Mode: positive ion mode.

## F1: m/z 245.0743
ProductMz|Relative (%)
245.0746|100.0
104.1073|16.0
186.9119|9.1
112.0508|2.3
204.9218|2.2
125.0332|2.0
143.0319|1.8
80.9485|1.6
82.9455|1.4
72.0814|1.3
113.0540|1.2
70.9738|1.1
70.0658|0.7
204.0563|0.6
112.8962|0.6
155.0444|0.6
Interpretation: Fragments with one fitting formula: 112.0508 C4H6N3O+. Retention 0.3 min.

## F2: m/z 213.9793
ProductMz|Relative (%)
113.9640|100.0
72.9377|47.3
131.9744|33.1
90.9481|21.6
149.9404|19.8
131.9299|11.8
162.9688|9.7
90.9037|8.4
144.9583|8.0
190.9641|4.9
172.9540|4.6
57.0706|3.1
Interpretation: Reads as inorganic or metal-containing ion. Retention 0.5 min.

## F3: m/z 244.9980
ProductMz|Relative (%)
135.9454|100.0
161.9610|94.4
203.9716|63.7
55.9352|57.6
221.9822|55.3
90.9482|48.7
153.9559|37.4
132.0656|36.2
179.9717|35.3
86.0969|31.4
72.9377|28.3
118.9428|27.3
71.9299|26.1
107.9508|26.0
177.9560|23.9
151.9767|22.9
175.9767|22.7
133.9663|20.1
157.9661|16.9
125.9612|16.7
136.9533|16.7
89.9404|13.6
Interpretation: Reads as inorganic or metal-containing ion. Retention 0.5 min.

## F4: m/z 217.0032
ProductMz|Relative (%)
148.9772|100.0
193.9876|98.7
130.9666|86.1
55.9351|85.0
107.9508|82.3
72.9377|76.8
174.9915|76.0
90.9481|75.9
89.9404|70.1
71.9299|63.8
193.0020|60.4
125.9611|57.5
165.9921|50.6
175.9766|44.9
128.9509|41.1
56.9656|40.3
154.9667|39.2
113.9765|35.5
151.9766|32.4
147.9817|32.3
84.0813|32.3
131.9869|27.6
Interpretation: Reads as inorganic or metal-containing ion. Retention 0.5 min.

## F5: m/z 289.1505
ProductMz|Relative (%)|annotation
72.0814|100.0|C4H10N+
175.1077|75.4|C7H15N2O3+ (loss of C4H6N2O2)
129.1024|58.0|C6H13N2O+ (loss of C5H8N2O4)
118.0865|52.5|C5H12NO2+ (loss of C6H9N3O3)
115.0507|40.8|C4H7N2O2+ (loss of C7H14N2O3)
87.0558|28.2|C3H7N2O+
237.9084|26.3|
72.9377|24.7|
84.9601|24.4|
132.9695|22.5|
132.9581|22.3|
55.9351|22.0|
220.0028|21.9|
193.9873|21.7|
90.9483|16.2|
265.8992|11.0|
113.9637|10.2|
172.0715|9.1|C6H10N3O3+ (loss of C5H11NO2)
133.0071|8.7|
127.0498|8.3|C5H7N2O2+ (loss of C6H14N2O3)
175.9763|7.9|
56.9655|7.8|
Interpretation: Best ion formula, uncertain: C11H21N4O5+. Another ion of the same compound would help confirm this. Retention 0.6 min.

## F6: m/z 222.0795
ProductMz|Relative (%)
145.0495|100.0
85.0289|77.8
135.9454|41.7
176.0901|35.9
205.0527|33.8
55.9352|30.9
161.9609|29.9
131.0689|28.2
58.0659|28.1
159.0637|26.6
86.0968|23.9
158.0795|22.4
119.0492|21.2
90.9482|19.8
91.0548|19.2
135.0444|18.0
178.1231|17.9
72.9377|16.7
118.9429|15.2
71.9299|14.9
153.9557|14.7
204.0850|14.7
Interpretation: Best ion formula, uncertain: C8H16NO4S+. Retention 0.6 min.

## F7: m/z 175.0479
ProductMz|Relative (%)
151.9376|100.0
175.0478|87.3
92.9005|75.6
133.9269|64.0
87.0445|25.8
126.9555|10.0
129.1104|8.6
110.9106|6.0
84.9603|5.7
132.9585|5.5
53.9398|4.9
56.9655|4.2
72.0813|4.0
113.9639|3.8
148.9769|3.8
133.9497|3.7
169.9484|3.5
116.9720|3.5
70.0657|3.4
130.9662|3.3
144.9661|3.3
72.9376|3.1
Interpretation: The ion is C7H8N2NaO2+. Another ion of the same compound would help confirm this. Some main peaks are unassigned, so the spectrum may be mixed. Retention 0.6 min.

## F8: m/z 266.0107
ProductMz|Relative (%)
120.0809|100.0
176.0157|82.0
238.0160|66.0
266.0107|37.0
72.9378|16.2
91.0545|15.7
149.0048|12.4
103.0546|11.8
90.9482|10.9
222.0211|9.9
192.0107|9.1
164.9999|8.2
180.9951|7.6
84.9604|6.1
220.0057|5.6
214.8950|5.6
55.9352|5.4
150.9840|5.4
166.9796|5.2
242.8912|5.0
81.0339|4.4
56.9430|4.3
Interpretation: Probably not a sample metabolite as such: iron adduct ion, FeC10H12NO4+. Retention 0.7 min.

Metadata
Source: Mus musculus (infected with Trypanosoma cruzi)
Mass spectrometer: Q Exactive
Sample metadata: method: polar C18, positive mode, Q Exactive; health: acute Chagas disease; material: blood plasma; treatment: carnitine; latitude and longitude as deposited: 35.19 N, 97.44 W; extract: methanol (100%)
Title: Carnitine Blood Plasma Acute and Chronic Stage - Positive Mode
